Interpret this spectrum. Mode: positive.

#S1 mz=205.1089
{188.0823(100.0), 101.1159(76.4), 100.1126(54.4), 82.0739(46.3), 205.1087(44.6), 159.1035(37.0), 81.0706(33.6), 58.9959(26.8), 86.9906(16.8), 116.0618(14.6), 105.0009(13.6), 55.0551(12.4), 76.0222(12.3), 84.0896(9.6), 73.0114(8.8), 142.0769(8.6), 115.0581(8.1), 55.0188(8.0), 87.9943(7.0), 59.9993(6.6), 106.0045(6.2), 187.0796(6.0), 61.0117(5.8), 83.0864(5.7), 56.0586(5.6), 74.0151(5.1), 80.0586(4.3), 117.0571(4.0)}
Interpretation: Composition C9H18NO2S+; not identified further. What was isolated is the M+1 isotope of that ion. RT 2.9 min.

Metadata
Source: Homo sapiens
Instrument: Q Exactive
Extract: methanol-water (4:1)
Clinical group: healthy
Material: blood plasma
Method: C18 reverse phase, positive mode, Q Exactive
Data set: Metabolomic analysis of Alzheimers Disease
